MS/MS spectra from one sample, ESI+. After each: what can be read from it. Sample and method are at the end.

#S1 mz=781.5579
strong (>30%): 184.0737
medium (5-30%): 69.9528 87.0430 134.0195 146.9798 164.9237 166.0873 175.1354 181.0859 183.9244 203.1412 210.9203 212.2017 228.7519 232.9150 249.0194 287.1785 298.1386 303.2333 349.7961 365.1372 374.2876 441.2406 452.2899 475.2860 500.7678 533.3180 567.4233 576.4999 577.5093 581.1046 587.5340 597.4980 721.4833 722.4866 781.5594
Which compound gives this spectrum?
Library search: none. No formula scored well. Mass differences fit C3H9N to 722.4866. By mass alone: 166.0873 C9H12NO2+, 87.0430 C4H7O2+. Retention time: 10.4 min.

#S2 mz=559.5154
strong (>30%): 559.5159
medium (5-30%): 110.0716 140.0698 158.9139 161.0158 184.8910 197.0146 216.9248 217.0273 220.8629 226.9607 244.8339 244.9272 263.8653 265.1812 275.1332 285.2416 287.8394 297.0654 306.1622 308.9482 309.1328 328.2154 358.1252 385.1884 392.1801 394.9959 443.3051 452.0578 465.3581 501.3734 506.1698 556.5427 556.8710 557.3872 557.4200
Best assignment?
Ion formula probably C34H68N2NaO2+. This ion alone may not settle the call. Some main peaks are unassigned, so the spectrum may be mixed. Retention time: 10.4 min.

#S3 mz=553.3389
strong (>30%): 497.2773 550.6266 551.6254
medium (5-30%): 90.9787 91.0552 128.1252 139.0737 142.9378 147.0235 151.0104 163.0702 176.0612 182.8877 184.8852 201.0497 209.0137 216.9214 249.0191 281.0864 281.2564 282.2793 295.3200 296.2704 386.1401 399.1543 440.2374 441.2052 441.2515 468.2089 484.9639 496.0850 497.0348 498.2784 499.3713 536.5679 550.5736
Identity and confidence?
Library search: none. No formula scored well. Mass differences fit C4H8 to 497.2773. By mass alone: 91.0552 C7H7+. Retention time: 10.5 min.

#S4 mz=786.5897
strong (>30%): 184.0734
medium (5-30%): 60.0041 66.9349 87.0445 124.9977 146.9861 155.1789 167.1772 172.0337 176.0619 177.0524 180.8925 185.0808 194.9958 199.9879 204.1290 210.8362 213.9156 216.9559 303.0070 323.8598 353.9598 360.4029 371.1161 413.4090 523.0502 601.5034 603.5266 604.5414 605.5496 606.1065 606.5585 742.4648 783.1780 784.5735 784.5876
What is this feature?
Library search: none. No formula scored well. By mass alone: 155.1789 C11H23+, 87.0445 C4H7O2+. Retention time: 10.6 min.

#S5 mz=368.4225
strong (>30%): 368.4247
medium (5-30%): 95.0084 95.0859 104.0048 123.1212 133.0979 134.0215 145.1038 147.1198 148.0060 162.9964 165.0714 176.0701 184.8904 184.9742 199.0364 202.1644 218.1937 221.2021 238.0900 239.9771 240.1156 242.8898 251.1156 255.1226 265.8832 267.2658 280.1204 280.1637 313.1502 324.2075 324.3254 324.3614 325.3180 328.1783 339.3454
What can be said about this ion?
Ion formula probably C25H54N+. A better scan would help confirm this. Some main peaks are unassigned, so the spectrum may be mixed. Retention time: 12.2 min.

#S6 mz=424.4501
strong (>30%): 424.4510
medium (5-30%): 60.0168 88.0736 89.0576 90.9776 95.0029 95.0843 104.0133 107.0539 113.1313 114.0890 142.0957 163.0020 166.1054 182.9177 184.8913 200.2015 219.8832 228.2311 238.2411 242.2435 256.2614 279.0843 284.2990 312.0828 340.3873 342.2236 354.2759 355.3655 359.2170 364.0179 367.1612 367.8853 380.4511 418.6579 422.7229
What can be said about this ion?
Ion formula probably C28H58NO+. Retention time: 12.4 min.

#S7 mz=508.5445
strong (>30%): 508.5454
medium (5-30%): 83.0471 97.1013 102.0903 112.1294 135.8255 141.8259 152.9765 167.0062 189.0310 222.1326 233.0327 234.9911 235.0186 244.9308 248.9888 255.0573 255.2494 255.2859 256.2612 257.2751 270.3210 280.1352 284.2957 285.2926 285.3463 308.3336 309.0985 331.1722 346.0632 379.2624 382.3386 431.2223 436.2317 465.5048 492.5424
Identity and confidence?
Ion formula probably C34H70NO+. Retention time: 12.8 min.

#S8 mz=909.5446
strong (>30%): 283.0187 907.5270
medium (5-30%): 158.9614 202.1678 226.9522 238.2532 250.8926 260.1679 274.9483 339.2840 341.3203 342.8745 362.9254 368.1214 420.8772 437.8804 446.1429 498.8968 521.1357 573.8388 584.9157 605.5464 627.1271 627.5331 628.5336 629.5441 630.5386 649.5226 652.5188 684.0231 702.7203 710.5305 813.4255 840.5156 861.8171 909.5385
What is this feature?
Likely the lipid PI 38:4 (C47H83O13P, [M+Na]+). Retention time: 13.3 min.
Peak formulas, by exact mass: 283.0187 = C6H13NaO9P+; 341.3203 = C25H41+; 521.1357 = C19H31NaO13P+; 909.5385 = C47H83NaO13P+ (precursor)

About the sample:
Organism or sample type: Homo sapiens
Instrument: maXis
Material: sputum
Method: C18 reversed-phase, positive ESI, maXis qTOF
Study: Cross Sectional CF Sputum Samples
Keywords: cystic fibrosis, sputum
